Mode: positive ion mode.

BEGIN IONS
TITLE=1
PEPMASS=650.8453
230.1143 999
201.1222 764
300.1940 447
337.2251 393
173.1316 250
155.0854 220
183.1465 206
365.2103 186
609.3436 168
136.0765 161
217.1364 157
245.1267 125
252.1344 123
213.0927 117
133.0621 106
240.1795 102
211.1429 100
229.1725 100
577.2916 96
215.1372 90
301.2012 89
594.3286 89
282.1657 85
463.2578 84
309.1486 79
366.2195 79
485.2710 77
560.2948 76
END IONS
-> By mass alone: 173.1316 C13H17+, 155.0854 C12H11+. Retention 5.0 min.

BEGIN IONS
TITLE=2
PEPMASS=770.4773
473.2776 999
474.2794 298
376.2307 136
572.3458 89
199.1433 83 C10H19N2O2+
428.2165 71 C23H30N3O5+
183.1495 69 C10H19N2O+
245.1308 62 C19H17+
455.2723 51
167.0329 50
213.1100 49
344.1883 48
197.1283 47 C10H17N2O2+
296.1966 47 C15H26N3O3+
171.1487 45 C9H19N2O+
573.3375 39
750.3223 37
172.1149 37
478.8213 37
592.3558 36
770.4705 34 C40H64N7O8+ precursor
315.1854 34
342.1661 32
377.2310 31
457.6775 31
339.2335 30
356.8947 30
473.4169 29
END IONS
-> Likely formula C40H63N7O8 ([M+H]+, ion C40H64N7O8+). Retention 5.3 min.
Chance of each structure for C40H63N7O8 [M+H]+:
- CC(C)CC(NC(=O)C(Cc1ccccc1)NC(=O)C1CCCN1C(=O)C1CCCN1C(=O)C(NC(=O)C(NC(=O)C(N)C(C)C)C(C)C)C(C)C)C(=O)O (in silico) (0.15)
- something else (0.85)

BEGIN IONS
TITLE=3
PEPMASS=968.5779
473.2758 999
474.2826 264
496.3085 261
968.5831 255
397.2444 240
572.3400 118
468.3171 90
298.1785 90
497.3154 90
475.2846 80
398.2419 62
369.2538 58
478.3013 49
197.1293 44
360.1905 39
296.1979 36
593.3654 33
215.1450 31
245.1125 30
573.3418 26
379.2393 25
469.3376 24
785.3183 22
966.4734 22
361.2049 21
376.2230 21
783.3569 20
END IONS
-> Tentatively CC(C)CC(NC(=O)C(Cc1ccccc1)NC(=O)C1CCCN1C(=O)C1CCCN1C(=O)C(NC(=O)C(NC(=O)C(NC(=O)C1CCCN1C(=O)C(N)C(C)O)C(C)C)C(C)C)C(C)C)C(=O)O or a related isomer (C49H77N9O11, [M+H]+). Retention 5.4 min.
Chance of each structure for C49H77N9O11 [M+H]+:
- CC(C)CC(NC(=O)C(Cc1ccccc1)NC(=O)C1CCCN1C(=O)C1CCCN1C(=O)C(NC(=O)C(NC(=O)C(NC(=O)C1CCCN1C(=O)C(N)C(C)O)C(C)C)C(C)C)C(C)C)C(=O)O (0.38)
- something else (0.62)

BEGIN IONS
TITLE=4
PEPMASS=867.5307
473.2752 999
474.2774 325
867.5362 245 C45H71N8O9+ precursor
296.1962 219 C15H26N3O3+
197.1293 148
395.2629 102
376.2258 95
492.3159 81
475.2809 59
572.3473 46
393.2459 42
367.2662 40
342.1796 33
245.1284 32
217.1337 27
297.2011 25
396.2638 23
493.3281 22
246.1282 21
END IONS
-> Likely formula C45H70N8O9 ([M+H]+, ion C45H71N8O9+). Retention 5.4 min.

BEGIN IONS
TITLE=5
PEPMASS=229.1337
214.1091 999
229.1344 525 C14H17N2O+ precursor
213.1047 284
215.1118 194
159.0888 158
185.1089 155
130.0644 105 C9H8N+ (C5H9NO lost)
171.0900 78 C11H11N2+ (C3H6O lost)
136.0625 77
137.0689 61 C7H9N2O+ (C7H8 lost)
181.0969 47
115.0474 45
123.0994 43
120.0823 40
91.0532 38
187.1349 33
105.0482 30
191.0207 27
155.0054 26
151.0850 25
199.0901 25
132.0770 25
173.0691 25
132.0384 24
187.0927 24
109.0758 24
189.0064 24
103.0564 23
END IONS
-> Ion formula probably C14H17N2O+. This scan alone may not settle the call. Retention 5.5 min.
Chance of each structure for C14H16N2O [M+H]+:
- 7-methoxy-1,2,3,4-tetrahydroacridin-9-amine, COc1ccc2nc3c(c(N)c2c1)CCCC3 (0.07)
- 1-ethyl-6-methoxy-3H,4H,9H-pyrido[3,4-b]indole, CCC1=NCCc2c1[nH]c1ccc(OC)cc21 (0.03)
- something else (0.90)

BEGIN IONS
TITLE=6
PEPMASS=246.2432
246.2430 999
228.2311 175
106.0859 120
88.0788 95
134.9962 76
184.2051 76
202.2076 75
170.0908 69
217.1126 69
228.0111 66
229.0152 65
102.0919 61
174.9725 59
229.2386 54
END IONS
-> Composition C14H32NO2+; not identified further. Retention 5.5 min.

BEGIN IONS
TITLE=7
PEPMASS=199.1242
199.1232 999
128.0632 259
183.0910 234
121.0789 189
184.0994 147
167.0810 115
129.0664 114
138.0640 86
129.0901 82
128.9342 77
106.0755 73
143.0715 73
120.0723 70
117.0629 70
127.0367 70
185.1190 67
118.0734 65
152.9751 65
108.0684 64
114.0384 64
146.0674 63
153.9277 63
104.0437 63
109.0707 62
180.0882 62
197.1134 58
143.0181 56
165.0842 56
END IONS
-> Composition C13H15N2+; not identified further. This scan alone may not settle the call. Retention 5.7 min.

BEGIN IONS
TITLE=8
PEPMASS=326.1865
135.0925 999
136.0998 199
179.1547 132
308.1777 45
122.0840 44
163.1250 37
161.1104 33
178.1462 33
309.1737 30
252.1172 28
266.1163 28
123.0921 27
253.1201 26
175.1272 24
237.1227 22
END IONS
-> Ranked ion formulas (unconfirmed): C17H29NO3P+ (score 0.09, explains 70%). Retention 5.9 min.

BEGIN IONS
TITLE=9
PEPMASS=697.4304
473.2818 999
474.2842 293
622.0281 161
474.2520 150
376.2199 148
245.1165 116 C15H17O3+
197.1660 104
225.1483 85 C13H21O3+
376.1912 84
360.1958 82 C24H26NO2+
475.2872 79
112.1143 77
473.1840 73
449.8314 72
99.0928 69
279.1700 69 C15H23N2O3+
195.1084 69 C5H15N4O4+
342.1982 66
98.0939 63
361.2045 63 C15H29N4O6+
225.1696 63 C11H21N4O+
252.9737 62
467.2519 61 C27H35N2O5+
218.1327 60
130.0495 60 C5H8NO3+
167.0890 60
260.1129 59
440.0544 57
END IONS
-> Likely formula C37H56N6O7 ([M+H]+, ion C37H57N6O7+). This scan alone may not settle the call. Retention 5.9 min.

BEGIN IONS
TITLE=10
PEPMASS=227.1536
227.1541 999 C15H19N2+ precursor
121.0765 293 C7H9N2+
211.1227 204 C14H15N2+ (CH4 lost)
197.1081 156 C13H13N2+ (C2H6 lost)
212.1281 117
122.0778 75
157.1035 67
139.0880 65
171.1057 55
119.0844 53 C9H11+
186.1376 48
210.1206 47
198.1110 41
170.0921 39
196.1046 38
195.0992 36
225.1404 35
142.0748 32
105.0694 30 C8H9+
182.0767 27
131.0842 27 C10H11+ (C5H8N2 lost)
117.0710 27
146.0957 26 C10H12N+ (C5H7N lost)
105.0421 24
181.0881 23
184.1093 22
213.1294 20
97.0745 20 C5H9N2+
END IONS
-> Likely formula C15H18N2 ([M+H]+, ion C15H19N2+). This scan alone may not settle the call. Retention 6.2 min.

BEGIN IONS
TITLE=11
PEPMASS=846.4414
119.0857 999 C9H11+
415.2107 618 C24H31O6+
135.0808 517 C9H11O+
437.1925 380 C26H29O6+
281.1390 239
416.2145 166
120.0898 94
147.0646 80 C6H11O4+
129.0550 71 C6H9O3+
282.1406 42
136.0842 36
133.0639 25
107.0858 25
295.1165 23
417.2116 21
END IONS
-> Ion formula probably C48H64NO12+. This ion alone may not settle the call. Retention 6.2 min.

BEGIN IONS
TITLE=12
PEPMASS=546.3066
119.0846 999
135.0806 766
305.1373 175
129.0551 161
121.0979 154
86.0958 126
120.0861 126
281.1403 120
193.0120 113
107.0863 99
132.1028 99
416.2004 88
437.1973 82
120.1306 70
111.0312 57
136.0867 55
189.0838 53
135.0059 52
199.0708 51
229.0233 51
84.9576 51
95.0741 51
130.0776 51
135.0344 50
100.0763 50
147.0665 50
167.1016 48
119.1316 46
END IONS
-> By mass alone: 107.0863 C8H11+, 86.0958 C5H12N+. Retention 6.2 min.

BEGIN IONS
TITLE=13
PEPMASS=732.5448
177.1101 999 C8H17O4+
133.0848 993 C6H13O3+
89.0623 477
547.3404 415
195.0038 326
221.1312 216 C17H17+
134.0867 180
548.3351 159
265.1719 150
537.4956 128
161.1159 124 C8H17O3+
178.1140 106
90.0658 100
503.3025 99 C22H47O12+
266.1679 97
327.1792 91 C17H27O6+
133.0187 72
353.2102 70 C23H29O3+
133.1198 67
179.1353 67
551.3318 67
132.0628 66
239.1493 65 C10H23O6+
550.3472 65
371.2299 64
459.2925 63
349.2558 63 C18H37O6+
341.1965 61
END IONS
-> Likely formula C36H74O13 ([M+NH4]+, ion C36H78NO13+). Likely class: Organooxygen compounds. This scan alone may not settle the call. Retention 6.4 min.
Chance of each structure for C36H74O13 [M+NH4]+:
- CCCCCCCCCCCCOCCOCCOCCOCCOCCOCCOCCOCCOCCOCCOCCOCCO (0.17)
- CCCCCCCCCCC(C)OCCOCCOCCOCCOCCOCCOCCOCCOCCOCCOCCOCCO (in silico) (0.03)
- something else (0.80)

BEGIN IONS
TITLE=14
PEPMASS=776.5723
133.0848 999 C6H13O3+
591.3627 396
221.1398 306
177.1087 265
89.0611 260
776.5742 251 C38H82NO14+ precursor
355.0634 236
299.0603 189 C9H15O11+
371.1105 182
592.3568 157
429.0830 140
134.0929 129
309.1888 118 C14H29O7+
223.0660 106
359.0244 104
503.2908 97
207.0341 96
175.1195 84
131.0668 78
265.1688 78
195.0090 76
579.5475 72
459.2879 70
281.0475 67 C9H13O10+
447.1186 65
327.2123 64 C18H31O5+
354.3918 64
760.5192 63
END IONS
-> Ion formula probably C38H82NO14+. Retention 6.4 min.

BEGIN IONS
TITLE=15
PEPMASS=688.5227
133.0851 999 C6H13O3+
503.3112 453
177.1119 358 C8H17O4+
688.5178 190 C34H74NO12+ precursor
221.1426 110
89.0604 88 C4H9O2+
504.2817 80
175.0941 74 C8H15O4+
125.0989 71
504.3106 65
309.1889 63 C14H29O7+
415.2485 62 C18H39O10+
505.3119 57
686.4211 56
504.3411 50
159.1013 47 C8H15O3+
239.1443 47
623.0522 45
459.2731 44
90.0552 43
250.2196 42
118.0861 41
265.1482 41
87.0347 40
685.4094 40
131.0727 40
503.2170 39
341.0013 38
END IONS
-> Likely formula C34H70O12 ([M+NH4]+, ion C34H74NO12+). This scan alone may not settle the call. Retention 6.4 min.
Chance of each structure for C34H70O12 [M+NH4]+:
- CCCCCCCCCCCCOCCOCCOCCOCCOCCOCCOCCOCCOCCOCCOCCO (0.29)
- CCCCCCCCCCC(C)OCCOCCOCCOCCOCCOCCOCCOCCOCCOCCOCCO (in silico) (0.03)
- something else (0.68)

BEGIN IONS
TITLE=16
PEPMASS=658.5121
133.0875 999
459.2813 559 C20H43O11+
89.0596 472 C4H9O2+
177.1128 460 C8H17O4+
283.1671 157 C19H23O2+
460.2542 121
131.0708 120 C6H11O3+
221.1445 115
461.2809 110
134.0879 100
415.2497 97 C18H39O10+
309.1832 87 C21H25O2+
327.1967 87
178.1219 76 C11H16NO+
153.0089 67
265.1684 65
475.2775 57
271.2553 55
313.2684 55
125.0961 54 C8H13O+
393.3116 54
386.2462 52
371.2149 50
367.2115 48
240.0918 47
183.1983 46
656.5892 44
257.1685 44
END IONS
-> Ion formula probably C33H72NO11+. Retention 6.5 min.

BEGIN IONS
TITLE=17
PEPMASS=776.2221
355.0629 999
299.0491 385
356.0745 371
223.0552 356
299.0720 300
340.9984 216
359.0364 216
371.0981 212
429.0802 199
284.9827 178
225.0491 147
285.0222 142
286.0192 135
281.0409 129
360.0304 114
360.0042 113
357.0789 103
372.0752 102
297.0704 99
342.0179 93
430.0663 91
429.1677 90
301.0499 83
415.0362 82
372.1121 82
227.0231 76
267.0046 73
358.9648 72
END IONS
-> Likely siloxane background ion. This scan alone may not settle the call. Retention 6.6 min.

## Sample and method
Source: Staphylococcus aureus
Acquired on: impact
Run details: method: positive polarity, MS2; time: 4.00 h; medium: RPMI + 10% LB; strain: D712
Project: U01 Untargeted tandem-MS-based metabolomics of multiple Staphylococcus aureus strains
